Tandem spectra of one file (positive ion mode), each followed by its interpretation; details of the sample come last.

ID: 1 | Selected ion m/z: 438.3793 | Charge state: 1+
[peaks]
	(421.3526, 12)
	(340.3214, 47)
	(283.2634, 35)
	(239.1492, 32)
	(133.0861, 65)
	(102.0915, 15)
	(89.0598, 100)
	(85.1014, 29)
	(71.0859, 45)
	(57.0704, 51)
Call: Best ion formula, uncertain: C23H52NO6+. Likely class: Organooxygen compounds. (p = 0.87). RT = 5.4 min.
Peaks: 57.0704 C4H9+; 71.0859 C5H11+; 85.1014 C6H13+; 239.1492 C10H23O6+ loss of C13H29N; 340.3214 C21H42NO2+ loss of C2H10O4; 421.3526 C23H49O6+ loss of NH3

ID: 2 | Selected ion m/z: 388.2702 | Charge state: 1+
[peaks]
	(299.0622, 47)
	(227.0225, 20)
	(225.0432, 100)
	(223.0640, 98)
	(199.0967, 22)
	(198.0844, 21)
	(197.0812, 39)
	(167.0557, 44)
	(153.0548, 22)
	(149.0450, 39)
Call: Small ions: 153.0548 C8H9O3+, 149.0450 C5H9O5+. RT = 5.5 min

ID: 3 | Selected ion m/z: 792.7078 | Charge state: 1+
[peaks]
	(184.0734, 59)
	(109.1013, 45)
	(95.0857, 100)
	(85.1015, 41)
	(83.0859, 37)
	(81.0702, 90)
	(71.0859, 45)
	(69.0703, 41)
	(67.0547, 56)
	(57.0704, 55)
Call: Small ions: 109.1013 C8H13+, 95.0857 C7H11+, 85.1015 C6H13+, 83.0859 C6H11+, 81.0702 C6H9+, 71.0859 C5H11+, 69.0703 C5H9+, 67.0547 C5H7+, 57.0704 C4H9+. RT = 5.8 min

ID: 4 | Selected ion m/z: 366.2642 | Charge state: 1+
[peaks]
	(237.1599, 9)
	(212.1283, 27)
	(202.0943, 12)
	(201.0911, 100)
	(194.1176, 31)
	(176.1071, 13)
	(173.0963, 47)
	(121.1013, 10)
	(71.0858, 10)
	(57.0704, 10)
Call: Likely formula C21H35NO4 ([M+H]+, ion C21H36NO4+). (p = 0.80). RT = 6.0 min.
Peaks: 57.0704 C4H9+; 71.0858 C5H11+; 121.1013 C9H13+; 173.0963 C12H13O+ loss of C9H23NO3; 176.1071 C11H14NO+ loss of C10H22O3; 194.1176 C11H16NO2+ loss of C10H20O2; 201.0911 C13H13O2+ loss of C8H23NO2; 212.1283 C11H18NO3+ loss of C10H18O

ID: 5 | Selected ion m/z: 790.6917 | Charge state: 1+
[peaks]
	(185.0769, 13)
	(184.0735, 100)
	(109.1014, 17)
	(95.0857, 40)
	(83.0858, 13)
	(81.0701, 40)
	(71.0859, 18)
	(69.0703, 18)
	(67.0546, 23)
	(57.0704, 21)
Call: Small ions: 109.1014 C8H13+, 95.0857 C7H11+, 83.0858 C6H11+, 81.0701 C6H9+, 71.0859 C5H11+, 69.0703 C5H9+, 67.0546 C5H7+, 57.0704 C4H9+. RT = 6.1 min

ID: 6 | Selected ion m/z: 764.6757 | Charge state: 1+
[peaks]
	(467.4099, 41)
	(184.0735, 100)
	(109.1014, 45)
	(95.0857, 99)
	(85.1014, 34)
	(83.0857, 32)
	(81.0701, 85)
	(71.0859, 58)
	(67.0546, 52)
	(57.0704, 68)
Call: Small ions: 109.1014 C8H13+, 95.0857 C7H11+, 85.1014 C6H13+, 83.0857 C6H11+, 81.0701 C6H9+, 71.0859 C5H11+, 67.0546 C5H7+, 57.0704 C4H9+. RT = 6.3 min

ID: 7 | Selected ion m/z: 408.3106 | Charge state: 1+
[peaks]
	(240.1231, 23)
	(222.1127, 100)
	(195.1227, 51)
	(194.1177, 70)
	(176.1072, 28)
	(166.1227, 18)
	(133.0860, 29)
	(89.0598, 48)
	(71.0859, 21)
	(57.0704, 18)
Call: Small ions: 166.1227 C10H16NO+, 133.0860 C6H13O3+, 89.0598 C4H9O2+, 71.0859 C5H11+, 57.0704 C4H9+. Commonly read as 133.0860 (polyethylene glycol unit), 89.0598 (polyethylene glycol unit), though other structures fit. RT = 6.8 min

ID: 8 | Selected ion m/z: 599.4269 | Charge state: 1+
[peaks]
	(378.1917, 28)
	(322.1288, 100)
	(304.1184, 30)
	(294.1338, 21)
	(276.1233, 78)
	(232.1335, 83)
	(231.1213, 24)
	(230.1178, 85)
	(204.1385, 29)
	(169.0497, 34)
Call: Small ions: 169.0497 C8H9O4+. RT = 6.8 min

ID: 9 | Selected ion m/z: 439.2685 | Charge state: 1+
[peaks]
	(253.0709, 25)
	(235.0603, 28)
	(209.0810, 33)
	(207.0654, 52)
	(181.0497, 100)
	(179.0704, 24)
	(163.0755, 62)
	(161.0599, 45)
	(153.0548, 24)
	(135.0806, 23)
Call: Small ions: 153.0548 C8H9O3+, 135.0806 C9H11O+. Candidate ion formulas, none certain: C24H39O7+ (score 0.41, explains 97%). RT = 6.9 min

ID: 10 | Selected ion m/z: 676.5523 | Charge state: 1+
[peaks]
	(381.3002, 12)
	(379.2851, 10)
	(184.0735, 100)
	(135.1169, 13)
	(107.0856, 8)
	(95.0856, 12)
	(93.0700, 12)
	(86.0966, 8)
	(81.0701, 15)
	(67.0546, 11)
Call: Small ions: 135.1169 C10H15+, 107.0856 C8H11+, 95.0856 C7H11+, 93.0700 C7H9+, 86.0966 C5H12N+, 81.0701 C6H9+, 67.0546 C5H7+. RT = 6.9 min

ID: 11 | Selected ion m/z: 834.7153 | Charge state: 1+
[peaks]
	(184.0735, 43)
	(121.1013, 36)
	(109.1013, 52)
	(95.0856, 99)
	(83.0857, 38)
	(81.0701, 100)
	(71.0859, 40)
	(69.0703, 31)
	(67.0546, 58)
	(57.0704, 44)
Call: Small ions: 121.1013 C9H13+, 109.1013 C8H13+, 95.0856 C7H11+, 83.0857 C6H11+, 81.0701 C6H9+, 71.0859 C5H11+, 69.0703 C5H9+, 67.0546 C5H7+, 57.0704 C4H9+. RT = 6.9 min

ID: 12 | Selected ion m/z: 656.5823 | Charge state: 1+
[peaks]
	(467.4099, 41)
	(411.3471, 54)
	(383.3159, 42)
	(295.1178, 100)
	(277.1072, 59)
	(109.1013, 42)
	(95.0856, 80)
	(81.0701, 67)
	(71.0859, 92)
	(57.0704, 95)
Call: The ion is C39H78NO6+. Likely class: Glycerolipids. (p = 1.00). RT = 6.9 min.
Peaks: 57.0704 C4H9+; 71.0859 C5H11+; 81.0701 C6H9+; 95.0856 C7H11+; 109.1013 C8H13+; 383.3159 C23H43O4+; 411.3471 C25H47O4+; 467.4099 C29H55O4+ loss of C10H23NO2

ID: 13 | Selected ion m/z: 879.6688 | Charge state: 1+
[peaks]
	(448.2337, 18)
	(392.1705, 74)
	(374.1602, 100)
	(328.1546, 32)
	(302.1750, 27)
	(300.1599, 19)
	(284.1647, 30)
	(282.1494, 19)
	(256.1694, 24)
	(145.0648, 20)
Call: No confident match or formula. RT = 7.0 min

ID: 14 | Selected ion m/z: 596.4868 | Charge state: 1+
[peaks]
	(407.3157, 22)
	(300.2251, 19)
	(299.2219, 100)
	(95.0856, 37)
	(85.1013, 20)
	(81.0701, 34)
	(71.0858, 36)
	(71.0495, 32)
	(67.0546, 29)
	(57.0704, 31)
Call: Best ion formula, uncertain: C35H66NO6+. RT = 7.1 min.
Peaks: 57.0704 C4H9+; 67.0546 C5H7+; 71.0495 C4H7O+; 71.0858 C5H11+; 81.0701 C6H9+; 85.1013 C6H13+; 95.0856 C7H11+; 299.2219 C17H31O4+; 407.3157 C25H43O4+ loss of C10H23NO2

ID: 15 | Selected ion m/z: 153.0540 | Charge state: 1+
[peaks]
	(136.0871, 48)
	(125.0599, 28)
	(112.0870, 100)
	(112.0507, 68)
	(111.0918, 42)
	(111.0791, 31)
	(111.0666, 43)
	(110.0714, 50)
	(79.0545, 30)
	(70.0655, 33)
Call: Neutral losses: CO to 125.0599, C2H2O3 to 79.0545. Small ions: 125.0599 C7H9O2+, 112.0507 C4H6N3O+, 79.0545 C6H7+. RT = 7.1 min

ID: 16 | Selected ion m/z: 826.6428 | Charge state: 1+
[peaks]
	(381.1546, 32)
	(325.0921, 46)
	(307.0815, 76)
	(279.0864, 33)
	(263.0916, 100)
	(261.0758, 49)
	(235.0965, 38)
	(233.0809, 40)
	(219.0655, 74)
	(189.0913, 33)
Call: No annotation. RT = 7.1 min

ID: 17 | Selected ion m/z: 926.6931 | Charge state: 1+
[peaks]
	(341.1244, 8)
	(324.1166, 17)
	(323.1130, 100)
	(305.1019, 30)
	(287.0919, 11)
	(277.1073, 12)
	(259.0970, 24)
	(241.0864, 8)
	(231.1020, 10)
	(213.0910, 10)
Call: Best ion formula, uncertain: C52H96NO12+. This ion alone may not settle the call. (p = 0.60). RT = 7.3 min.
Peaks: 213.0910 C14H13O2+; 231.1020 C14H15O3+; 241.0864 C15H13O3+; 259.0970 C15H15O4+; 277.1073 C15H17O5+; 287.0919 C16H15O5+; 305.1019 C16H17O6+; 323.1130 C16H19O7+; 341.1244 C16H21O8+

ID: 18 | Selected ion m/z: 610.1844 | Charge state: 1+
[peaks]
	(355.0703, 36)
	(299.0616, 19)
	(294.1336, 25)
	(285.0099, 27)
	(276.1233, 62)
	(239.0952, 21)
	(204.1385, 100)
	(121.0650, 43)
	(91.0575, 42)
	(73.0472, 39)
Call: Likely siloxane background ion. This scan alone may not settle the call. (p = 0.93). RT = 7.4 min

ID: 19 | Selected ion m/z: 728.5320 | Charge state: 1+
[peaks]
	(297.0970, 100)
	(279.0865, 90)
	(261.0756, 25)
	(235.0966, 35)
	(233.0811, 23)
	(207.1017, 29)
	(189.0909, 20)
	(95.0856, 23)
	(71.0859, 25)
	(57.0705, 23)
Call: Small ions: 95.0856 C7H11+, 71.0859 C5H11+, 57.0705 C4H9+. RT = 7.4 min

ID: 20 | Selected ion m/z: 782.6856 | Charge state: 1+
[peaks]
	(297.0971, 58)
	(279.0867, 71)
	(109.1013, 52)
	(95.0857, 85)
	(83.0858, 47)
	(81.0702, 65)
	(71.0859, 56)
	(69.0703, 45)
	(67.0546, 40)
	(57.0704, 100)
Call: Small ions: 109.1013 C8H13+, 95.0857 C7H11+, 83.0858 C6H11+, 81.0702 C6H9+, 71.0859 C5H11+, 69.0703 C5H9+, 67.0546 C5H7+, 57.0704 C4H9+. RT = 7.4 min

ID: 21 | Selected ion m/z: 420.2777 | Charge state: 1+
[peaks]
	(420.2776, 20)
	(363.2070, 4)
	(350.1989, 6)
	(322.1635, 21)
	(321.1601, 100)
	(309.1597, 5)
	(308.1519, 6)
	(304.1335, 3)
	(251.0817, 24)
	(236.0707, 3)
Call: Candidate ion formulas, none certain: C24H39ClN3O+ (score 0.18, explains 78%). RT = 7.5 min

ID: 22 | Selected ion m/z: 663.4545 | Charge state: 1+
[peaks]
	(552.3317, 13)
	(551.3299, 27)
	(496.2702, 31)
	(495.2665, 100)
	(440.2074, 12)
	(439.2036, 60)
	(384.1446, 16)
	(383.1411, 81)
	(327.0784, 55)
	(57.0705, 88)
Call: Likely Tris(2,4-di-tert-butylphenyl)phosphate, CC(C)(C)c1ccc(OP(=O)(Oc2ccc(C(C)(C)C)cc2C(C)(C)C)Oc2ccc(C(C)(C)C)cc2C(C)(C)C)c(C(C)(C)C)c1 (C42H63O4P, [M+H]+). Likely class: Organic phosphoric acids and derivatives. (p = 0.83). RT = 7.7 min.
Peaks: 57.0705 C4H9+ from *C(C)(C)C; 327.0784 C18H16O4P+; 383.1411 C22H24O4P+; 439.2036 C26H32O4P+; 495.2665 C30H40O4P+ loss of C12H24; 551.3299 C34H48O4P+ loss of C8H16
Ranked candidates for C42H63O4P [M+H]+: Tris(2,4-di-tert-butylphenyl)phosphate, CC(C)(C)c1ccc(OP(=O)(Oc2ccc(C(C)(C)C)cc2C(C)(C)C)Oc2ccc(C(C)(C)C)cc2C(C)(C)C)c(C(C)(C)C)c1, p=83%; none of these, p=17%

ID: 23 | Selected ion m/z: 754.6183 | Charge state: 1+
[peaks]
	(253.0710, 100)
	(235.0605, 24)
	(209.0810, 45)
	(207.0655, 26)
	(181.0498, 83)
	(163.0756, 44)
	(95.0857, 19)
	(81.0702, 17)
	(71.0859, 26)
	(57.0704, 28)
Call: Small ions: 95.0857 C7H11+, 81.0702 C6H9+, 71.0859 C5H11+, 57.0704 C4H9+. RT = 8.1 min

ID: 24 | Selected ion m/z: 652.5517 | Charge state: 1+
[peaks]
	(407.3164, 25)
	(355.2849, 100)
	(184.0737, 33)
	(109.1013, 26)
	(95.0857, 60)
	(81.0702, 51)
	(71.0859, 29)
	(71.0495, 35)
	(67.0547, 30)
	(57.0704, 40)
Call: Candidate ion formulas, none certain: C39H74NO6+ (score 0.89, explains 95%). If right, neutral C39H70O6, [M+NH4]+. Assuming C39H74NO6+: main product ions: 407.3164 C25H43O4+, 355.2849 C21H39O4+, 109.1013 C8H13+, 95.0857 C7H11+, 81.0702 C6H9+, 71.0859 C5H11+, 71.0495 C4H7O+, 67.0547 C5H7+, 57.0704 C4H9+. RT = 8.2 min

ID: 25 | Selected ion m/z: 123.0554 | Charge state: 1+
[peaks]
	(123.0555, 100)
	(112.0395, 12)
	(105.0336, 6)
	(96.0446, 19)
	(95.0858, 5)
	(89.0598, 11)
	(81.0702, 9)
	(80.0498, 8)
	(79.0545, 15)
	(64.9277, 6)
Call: Likely Nicotinamide, NC(=O)c1cccnc1 (C6H6N2O, [M+H]+). RT = 9.9 min

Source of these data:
Sample origin: Mus musculus
MS platform: Q Exactive
Method: C18 positive mode DDA Q Exactive
Title: Maternal Infant Mouse Antibiotics
